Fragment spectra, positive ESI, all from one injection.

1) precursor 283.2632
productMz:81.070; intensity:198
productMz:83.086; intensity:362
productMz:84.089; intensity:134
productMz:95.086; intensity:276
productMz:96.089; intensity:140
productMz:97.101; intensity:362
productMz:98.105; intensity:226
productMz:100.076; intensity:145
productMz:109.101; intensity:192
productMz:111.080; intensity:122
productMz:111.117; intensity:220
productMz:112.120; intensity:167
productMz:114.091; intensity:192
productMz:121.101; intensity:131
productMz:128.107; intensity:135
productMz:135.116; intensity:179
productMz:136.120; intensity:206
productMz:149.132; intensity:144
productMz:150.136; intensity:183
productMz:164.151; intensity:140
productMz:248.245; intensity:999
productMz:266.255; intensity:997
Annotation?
C18H35O2+; most likely C18H34O2 as [M+H]+. No structure assigned. The spectrum may be mixed. Elutes at 3.2 min. Collision energy 25.

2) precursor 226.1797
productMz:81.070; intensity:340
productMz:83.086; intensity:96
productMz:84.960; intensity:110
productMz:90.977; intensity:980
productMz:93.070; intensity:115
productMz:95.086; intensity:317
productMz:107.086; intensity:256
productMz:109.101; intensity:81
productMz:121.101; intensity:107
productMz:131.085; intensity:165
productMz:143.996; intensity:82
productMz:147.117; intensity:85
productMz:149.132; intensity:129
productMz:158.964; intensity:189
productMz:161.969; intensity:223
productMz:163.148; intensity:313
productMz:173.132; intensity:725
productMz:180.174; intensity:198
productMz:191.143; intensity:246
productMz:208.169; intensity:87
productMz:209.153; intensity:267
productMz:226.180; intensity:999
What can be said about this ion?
Composition C13H24NO2+; not identified further. This scan alone may not settle the call. Confidence 0.98. Elutes at 3.2 min. Collision energy 25.
Peak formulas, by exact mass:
- 81.070 = C6H9+
- 83.086 = C6H11+
- 93.070 = C7H9+
- 95.086 = C7H11+
- 107.086 = C8H11+
- 109.101 = C8H13+
- 121.101 = C9H13+
- 131.085 = C10H11+ loss of C3H13NO2
- 147.117 = C11H15+ loss of C2H9NO2
- 149.132 = C11H17+ loss of C2H7NO2
- 163.148 = C12H19+ loss of CH5NO2
- 173.132 = C13H17+ loss of 2 H2O + NH3
- 180.174 = C12H22N+ loss of CH2O2
- 191.143 = C13H19O+ loss of H2O + NH3
- 208.169 = C13H22NO+ loss of H2O
- 209.153 = C13H21O2+ loss of NH3
- 226.180 = C13H24NO2+ (precursor)

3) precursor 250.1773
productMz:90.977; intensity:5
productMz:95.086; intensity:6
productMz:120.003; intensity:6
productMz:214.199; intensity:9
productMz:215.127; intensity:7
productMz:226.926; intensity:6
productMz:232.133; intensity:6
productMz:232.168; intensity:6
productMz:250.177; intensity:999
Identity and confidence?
Composition C13H25NNaO2+; not identified further. This ion alone may not settle the call. Elutes at 3.2 min. Collision energy 25.

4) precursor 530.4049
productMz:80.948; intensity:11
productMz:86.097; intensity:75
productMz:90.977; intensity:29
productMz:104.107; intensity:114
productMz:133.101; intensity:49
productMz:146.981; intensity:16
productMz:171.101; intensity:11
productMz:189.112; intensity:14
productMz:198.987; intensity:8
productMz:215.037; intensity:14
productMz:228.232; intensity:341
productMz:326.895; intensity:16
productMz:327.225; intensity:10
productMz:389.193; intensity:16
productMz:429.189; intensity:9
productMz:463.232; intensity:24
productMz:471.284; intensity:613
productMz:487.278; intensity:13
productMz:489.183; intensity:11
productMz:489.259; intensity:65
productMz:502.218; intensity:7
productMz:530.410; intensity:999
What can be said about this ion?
Fragments with one fitting formula: 133.101 C10H13+, 104.107 C5H14NO+, 86.097 C5H12N+. Elutes at 3.2 min. Collision energy 25.

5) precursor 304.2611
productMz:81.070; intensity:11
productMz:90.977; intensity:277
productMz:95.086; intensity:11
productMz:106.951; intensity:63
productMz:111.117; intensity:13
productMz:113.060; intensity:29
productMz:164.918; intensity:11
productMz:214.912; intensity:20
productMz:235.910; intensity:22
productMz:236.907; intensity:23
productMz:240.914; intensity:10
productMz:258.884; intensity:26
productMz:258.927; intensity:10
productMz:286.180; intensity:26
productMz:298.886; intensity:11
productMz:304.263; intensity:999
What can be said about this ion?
Tentative composition C18H35NNaO+. This ion alone may not settle the call. Elutes at 3.2 min. Collision energy 25.

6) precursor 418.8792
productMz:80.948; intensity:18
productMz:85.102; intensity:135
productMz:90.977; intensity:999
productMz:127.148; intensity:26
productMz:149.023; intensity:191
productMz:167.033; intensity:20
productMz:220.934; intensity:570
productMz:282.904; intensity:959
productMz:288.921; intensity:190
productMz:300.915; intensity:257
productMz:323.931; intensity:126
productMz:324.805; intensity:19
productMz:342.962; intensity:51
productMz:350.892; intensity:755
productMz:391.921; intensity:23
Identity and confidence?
Reads as inorganic or metal-containing ion. Confidence 0.80. Elutes at 3.2 min. Collision energy 25.

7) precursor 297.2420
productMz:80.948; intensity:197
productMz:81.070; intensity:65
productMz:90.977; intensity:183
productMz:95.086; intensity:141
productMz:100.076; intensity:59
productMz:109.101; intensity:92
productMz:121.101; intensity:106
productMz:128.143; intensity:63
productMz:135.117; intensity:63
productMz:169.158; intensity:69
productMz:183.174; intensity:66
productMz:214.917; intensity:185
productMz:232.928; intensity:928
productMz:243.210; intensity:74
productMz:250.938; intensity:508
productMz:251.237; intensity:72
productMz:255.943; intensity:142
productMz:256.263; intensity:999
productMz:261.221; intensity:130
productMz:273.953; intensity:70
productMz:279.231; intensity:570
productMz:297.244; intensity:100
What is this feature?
Composition C18H33O3+; not identified further. Some main peaks are unassigned, so the spectrum may be mixed. The spectrum may be mixed. Elutes at 3.2 min. Collision energy 25.

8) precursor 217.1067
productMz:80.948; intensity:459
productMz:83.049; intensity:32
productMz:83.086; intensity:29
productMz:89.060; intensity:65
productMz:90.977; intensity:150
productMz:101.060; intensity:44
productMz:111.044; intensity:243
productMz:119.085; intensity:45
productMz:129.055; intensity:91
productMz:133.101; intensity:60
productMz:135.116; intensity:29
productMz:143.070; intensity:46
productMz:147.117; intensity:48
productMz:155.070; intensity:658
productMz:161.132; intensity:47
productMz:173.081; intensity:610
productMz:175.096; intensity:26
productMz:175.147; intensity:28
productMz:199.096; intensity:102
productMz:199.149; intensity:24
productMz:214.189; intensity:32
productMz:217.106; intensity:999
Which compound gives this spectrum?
C10H17O5+; most likely C10H16O5 as [M+H]+. No structure assigned. Confidence 0.79. Elutes at 3.2 min. Collision energy 25.
Peak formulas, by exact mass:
- 83.049 = C5H7O+
- 83.086 = C6H11+
- 89.060 = C4H9O2+
- 101.060 = C5H9O2+
- 111.044 = C6H7O2+
- 119.085 = C9H11+ loss of CH6O5
- 129.055 = C6H9O3+ loss of C4H8O2
- 143.070 = C7H11O3+ loss of C3H6O2
- 155.070 = C8H11O3+ loss of C2H6O2
- 173.081 = C8H13O4+ loss of C2H4O
- 199.096 = C10H15O4+ loss of H2O
- 217.106 = C10H17O5+ (precursor)
Ranked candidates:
- Lactone G (AA-DEG), O=C1CCCCC(=O)OCCOCCO1 as [M+H]+: 0.29
- bis(2-hydroxyethyl) hexanedioate, O=C(CCCCC(=O)OCCO)OCCO as [M+H-H2O]+: 0.05
- something else: 0.66

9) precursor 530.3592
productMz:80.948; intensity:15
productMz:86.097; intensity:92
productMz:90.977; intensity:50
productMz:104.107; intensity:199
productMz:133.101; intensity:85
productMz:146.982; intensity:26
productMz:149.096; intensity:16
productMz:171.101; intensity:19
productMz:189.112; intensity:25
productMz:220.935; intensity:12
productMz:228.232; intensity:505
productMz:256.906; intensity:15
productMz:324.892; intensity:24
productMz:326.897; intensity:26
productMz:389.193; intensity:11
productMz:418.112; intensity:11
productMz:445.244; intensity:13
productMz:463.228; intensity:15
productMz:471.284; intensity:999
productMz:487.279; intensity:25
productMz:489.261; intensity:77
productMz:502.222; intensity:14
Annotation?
Fragments with one fitting formula: 133.101 C10H13+, 104.107 C5H14NO+, 86.097 C5H12N+. The spectrum may be mixed. Elutes at 3.2 min. Collision energy 25.

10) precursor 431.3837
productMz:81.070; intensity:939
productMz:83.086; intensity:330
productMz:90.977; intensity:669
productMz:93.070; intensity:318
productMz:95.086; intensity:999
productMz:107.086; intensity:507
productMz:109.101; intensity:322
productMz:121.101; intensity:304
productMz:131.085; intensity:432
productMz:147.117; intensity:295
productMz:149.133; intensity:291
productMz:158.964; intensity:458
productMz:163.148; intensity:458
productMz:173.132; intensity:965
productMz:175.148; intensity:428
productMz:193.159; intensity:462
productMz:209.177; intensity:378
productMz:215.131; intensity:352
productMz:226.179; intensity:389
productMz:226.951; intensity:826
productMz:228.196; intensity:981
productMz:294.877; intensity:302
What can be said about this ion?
Ranked ion formulas (unconfirmed): C24H51N2O4+ (70% of fragment height). Assuming C24H51N2O4+: fragments: 228.196 C13H26NO2+, 193.159 C13H21O+, 175.148 C13H19+, 173.132 C13H17+, 163.148 C12H19+, 149.133 C11H17+, 147.117 C11H15+, 131.085 C10H11+, 121.101 C9H13+, 109.101 C8H13+, 107.086 C8H11+, 95.086 C7H11+, 93.070 C7H9+, 83.086 C6H11+, 81.070 C6H9+. Elutes at 3.2 min. Collision energy 25.

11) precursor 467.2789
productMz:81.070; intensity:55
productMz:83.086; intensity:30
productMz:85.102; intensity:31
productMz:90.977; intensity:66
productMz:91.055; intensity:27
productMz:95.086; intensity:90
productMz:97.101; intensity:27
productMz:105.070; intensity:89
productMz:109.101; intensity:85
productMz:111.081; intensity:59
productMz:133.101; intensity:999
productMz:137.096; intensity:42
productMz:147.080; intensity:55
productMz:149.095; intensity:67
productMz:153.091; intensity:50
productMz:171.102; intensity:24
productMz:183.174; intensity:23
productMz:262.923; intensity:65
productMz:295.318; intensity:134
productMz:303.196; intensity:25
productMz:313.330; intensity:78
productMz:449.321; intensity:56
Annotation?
Fragments with one fitting formula: 133.101 C10H13+, 111.081 C7H11O+, 109.101 C8H13+, 105.070 C8H9+, 95.086 C7H11+, 81.070 C6H9+. Ranked ion formulas (unconfirmed): C29H39O5+ (70% of fragment height). Elutes at 3.2 min. Collision energy 25.

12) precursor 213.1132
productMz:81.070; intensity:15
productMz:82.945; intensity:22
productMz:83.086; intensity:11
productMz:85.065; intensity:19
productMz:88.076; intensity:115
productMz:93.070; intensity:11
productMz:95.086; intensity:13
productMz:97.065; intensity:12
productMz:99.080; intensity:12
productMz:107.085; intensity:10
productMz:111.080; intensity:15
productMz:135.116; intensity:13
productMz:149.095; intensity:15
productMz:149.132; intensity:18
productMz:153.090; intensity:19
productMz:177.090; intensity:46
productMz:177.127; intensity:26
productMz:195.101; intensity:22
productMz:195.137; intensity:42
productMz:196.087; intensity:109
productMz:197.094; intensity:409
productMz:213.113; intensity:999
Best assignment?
C12H13N4+; most likely C12H12N4 as [M+H]+. No structure assigned. Confidence 0.86. Elutes at 3.2 min. Collision energy 25.
Peak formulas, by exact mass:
- 196.087 = C12H10N3+ loss of NH3
- 197.094 = C12H11N3+•
- 213.113 = C12H13N4+ (precursor)
Ranked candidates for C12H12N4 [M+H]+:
- carbazole-3,6,9-triamine, Nc1ccc2c(c1)c1cc(N)ccc1n2N: 0.13
- carbazole-2,7,9-triamine, Nc1ccc2c3ccc(N)cc3n(N)c2c1: 0.10
- 5,10-dihydrophenazine-2,8-diamine, Nc1ccc2c(c1)Nc1cc(N)ccc1N2: 0.05
- biphenylene-2,3,6,7-tetramine, Nc1cc2c(cc1N)-c1cc(N)c(N)cc1-2: 0.05
- something else: 0.67

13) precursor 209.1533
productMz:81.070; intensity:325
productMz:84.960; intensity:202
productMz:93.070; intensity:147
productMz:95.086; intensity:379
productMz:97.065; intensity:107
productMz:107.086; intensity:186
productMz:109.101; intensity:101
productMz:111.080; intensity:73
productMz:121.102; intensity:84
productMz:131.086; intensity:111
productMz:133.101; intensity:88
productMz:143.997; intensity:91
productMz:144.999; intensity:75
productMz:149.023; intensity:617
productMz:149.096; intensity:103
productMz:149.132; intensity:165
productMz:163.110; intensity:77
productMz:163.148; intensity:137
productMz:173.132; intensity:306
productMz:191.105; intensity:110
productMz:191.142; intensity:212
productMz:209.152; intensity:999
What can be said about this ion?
Neutral losses: H2O to 191.142, 2 H2O to 173.132, CH2O2 to 163.148, C2H4O2 to 149.132. Fragments with one fitting formula: 163.148 C12H19+, 149.132 C11H17+, 149.096 C10H13O+, 109.101 C8H13+, 107.086 C8H11+, 97.065 C6H9O+, 95.086 C7H11+, 93.070 C7H9+, 81.070 C6H9+. Elutes at 3.2 min. Collision energy 25.

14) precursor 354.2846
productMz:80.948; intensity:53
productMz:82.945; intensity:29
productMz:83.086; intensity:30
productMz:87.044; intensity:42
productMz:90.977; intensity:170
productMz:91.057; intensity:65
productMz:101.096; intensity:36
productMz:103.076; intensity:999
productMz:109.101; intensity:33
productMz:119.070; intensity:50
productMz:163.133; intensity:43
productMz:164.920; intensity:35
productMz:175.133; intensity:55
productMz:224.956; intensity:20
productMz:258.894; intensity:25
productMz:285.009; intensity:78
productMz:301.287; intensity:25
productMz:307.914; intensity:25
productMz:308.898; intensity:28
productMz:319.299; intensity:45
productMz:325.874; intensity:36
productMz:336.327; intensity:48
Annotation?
Tentative composition C17H40NO6+. Confidence 0.67. Elutes at 3.2 min. Collision energy 25.
Peak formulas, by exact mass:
- 87.044 = C4H7O2+
- 103.076 = C5H11O2+
- 119.070 = C5H11O3+
- 163.133 = C8H19O3+
- 175.133 = C9H19O3+
Ranked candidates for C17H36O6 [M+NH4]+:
- CCCCOCCOCCOCOCCOCCOCCCC: 0.33
- something else: 0.67

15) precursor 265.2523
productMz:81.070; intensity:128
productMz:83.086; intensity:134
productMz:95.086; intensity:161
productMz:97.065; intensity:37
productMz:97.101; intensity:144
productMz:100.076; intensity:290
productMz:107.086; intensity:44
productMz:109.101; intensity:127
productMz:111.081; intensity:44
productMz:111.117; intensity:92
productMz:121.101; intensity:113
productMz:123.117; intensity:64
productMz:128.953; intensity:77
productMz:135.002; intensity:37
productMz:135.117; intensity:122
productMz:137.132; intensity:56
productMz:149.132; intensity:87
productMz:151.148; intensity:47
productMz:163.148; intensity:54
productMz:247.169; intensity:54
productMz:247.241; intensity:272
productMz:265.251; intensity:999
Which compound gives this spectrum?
Fragments with one fitting formula: 149.132 C11H17+, 137.132 C10H17+, 135.117 C10H15+, 123.117 C9H15+, 121.101 C9H13+, 111.117 C8H15+, 111.081 C7H11O+, 109.101 C8H13+, 107.086 C8H11+, 97.101 C7H13+, 97.065 C6H9O+, 95.086 C7H11+, 83.086 C6H11+, 81.070 C6H9+. Elutes at 3.2 min. Collision energy 25.

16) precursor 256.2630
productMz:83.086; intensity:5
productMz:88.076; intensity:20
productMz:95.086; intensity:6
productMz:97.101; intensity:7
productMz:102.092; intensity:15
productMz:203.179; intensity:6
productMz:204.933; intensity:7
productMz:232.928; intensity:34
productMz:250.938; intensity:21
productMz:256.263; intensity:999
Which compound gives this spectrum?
Composition C16H34NO+; not identified further. This scan alone may not settle the call. Elutes at 3.2 min. Collision energy 25.

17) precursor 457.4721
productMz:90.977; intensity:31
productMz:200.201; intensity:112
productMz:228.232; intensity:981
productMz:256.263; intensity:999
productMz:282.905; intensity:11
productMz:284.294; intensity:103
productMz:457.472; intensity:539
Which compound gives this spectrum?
Ranked ion formulas (unconfirmed): C28H61N2O2+ (79% of fragment height). If right, neutral C28H60N2O2, [M+H]+. Assuming C28H61N2O2+: peaks explained: 256.263 C16H34NO+, 228.232 C14H30NO+, 200.201 C12H26NO+. Elutes at 3.2 min. Collision energy 25.

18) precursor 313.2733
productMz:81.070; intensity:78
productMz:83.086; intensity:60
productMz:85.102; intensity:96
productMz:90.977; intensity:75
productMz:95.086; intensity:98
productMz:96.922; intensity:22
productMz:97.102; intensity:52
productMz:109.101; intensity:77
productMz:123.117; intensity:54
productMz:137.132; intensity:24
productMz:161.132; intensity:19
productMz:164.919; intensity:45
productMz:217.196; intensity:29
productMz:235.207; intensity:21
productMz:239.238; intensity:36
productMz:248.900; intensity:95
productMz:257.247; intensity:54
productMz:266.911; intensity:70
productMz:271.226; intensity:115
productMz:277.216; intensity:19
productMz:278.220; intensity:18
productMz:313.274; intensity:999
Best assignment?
Composition C19H37O3+; not identified further. Confidence 1.00. Elutes at 3.2 min. Collision energy 25.
Peak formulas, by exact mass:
- 81.070 = C6H9+
- 83.086 = C6H11+
- 85.102 = C6H13+
- 95.086 = C7H11+
- 97.102 = C7H13+
- 109.101 = C8H13+
- 123.117 = C9H15+
- 137.132 = C10H17+
- 161.132 = C12H17+
- 217.196 = C16H25+ loss of C3H12O3
- 235.207 = C16H27O+ loss of C3H10O2
- 239.238 = C16H31O+ loss of C3H6O2
- 257.247 = C16H33O2+ loss of C3H4O
- 313.274 = C19H37O3+ (precursor)

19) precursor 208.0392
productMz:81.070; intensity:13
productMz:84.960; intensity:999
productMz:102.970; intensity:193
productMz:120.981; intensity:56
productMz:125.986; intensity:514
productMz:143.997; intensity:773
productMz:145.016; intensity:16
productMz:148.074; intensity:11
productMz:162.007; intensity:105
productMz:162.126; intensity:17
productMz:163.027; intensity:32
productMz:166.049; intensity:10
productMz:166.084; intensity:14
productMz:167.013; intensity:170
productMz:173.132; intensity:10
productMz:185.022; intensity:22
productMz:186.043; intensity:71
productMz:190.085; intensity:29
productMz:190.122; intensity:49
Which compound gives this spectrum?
Reads as calcium adduct ion (CaC7H10N3O2+). Confidence 0.80. Elutes at 3.2 min. Collision energy 25.

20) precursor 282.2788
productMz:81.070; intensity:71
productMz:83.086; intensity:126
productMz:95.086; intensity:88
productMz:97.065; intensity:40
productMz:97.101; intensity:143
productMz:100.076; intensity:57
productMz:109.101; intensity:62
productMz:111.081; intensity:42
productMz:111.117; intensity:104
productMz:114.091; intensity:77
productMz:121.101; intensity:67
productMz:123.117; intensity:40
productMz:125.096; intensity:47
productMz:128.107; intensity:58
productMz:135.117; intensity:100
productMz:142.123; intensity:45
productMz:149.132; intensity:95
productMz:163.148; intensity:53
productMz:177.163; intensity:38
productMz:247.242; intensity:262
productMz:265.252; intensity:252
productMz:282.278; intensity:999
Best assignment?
Tentatively the lipid FA 18:1 amide (C18H35NO, [M+H]+). Confidence 0.63. Elutes at 3.3 min. Collision energy 25.
Peak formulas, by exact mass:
- 81.070 = C6H9+
- 83.086 = C6H11+
- 95.086 = C7H11+
- 97.065 = C6H9O+
- 97.101 = C7H13+
- 100.076 = C5H10NO+
- 109.101 = C8H13+
- 111.081 = C7H11O+
- 111.117 = C8H15+
- 114.091 = C6H12NO+
- 121.101 = C9H13+
- 123.117 = C9H15+
- 125.096 = C8H13O+
- 128.107 = C7H14NO+
- 135.117 = C10H15+
- 142.123 = C8H16NO+
- 149.132 = C11H17+
- 247.242 = C18H31+ loss of H2O + NH3
- 265.252 = C18H33O+ loss of NH3
- 282.278 = C18H36NO+ (precursor)

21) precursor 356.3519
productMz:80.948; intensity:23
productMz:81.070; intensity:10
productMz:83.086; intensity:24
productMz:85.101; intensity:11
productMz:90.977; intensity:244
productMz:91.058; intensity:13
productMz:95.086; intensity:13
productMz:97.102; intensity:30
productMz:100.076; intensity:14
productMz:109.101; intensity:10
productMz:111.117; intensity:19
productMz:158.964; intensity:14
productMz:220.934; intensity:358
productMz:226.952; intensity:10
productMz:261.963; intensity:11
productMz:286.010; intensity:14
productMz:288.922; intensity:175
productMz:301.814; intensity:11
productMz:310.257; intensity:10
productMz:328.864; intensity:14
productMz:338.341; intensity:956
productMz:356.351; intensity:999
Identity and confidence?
Tentative composition C22H46NO2+. Elutes at 3.3 min. Collision energy 25.

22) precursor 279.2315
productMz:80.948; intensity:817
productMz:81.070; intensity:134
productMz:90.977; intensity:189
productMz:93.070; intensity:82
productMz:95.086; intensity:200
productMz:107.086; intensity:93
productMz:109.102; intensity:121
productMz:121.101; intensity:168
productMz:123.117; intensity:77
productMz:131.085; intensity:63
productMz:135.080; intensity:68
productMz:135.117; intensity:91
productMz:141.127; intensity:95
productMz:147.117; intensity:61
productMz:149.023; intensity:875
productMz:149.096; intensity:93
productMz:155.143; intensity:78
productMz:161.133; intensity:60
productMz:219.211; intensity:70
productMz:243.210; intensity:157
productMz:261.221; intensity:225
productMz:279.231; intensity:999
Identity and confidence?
Composition C18H31O2+; not identified further. The spectrum may be mixed. Elutes at 3.3 min. Collision energy 25.

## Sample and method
Species: Homo sapiens
MS platform: ABI Sciex 6600 TripleTOF
Study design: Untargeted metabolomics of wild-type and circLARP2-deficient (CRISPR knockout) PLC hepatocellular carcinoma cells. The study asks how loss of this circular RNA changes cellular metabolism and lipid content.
This injection: genotype: circLARP2 knockout; material: Cultured cells; strain: PLC/PRF/5 (PLC) hepatocellular carcinoma cell line; chromatography: HILIC; ACQUITY UPLC BEH Amide (100 x 2.1mm,1.7um)
Project: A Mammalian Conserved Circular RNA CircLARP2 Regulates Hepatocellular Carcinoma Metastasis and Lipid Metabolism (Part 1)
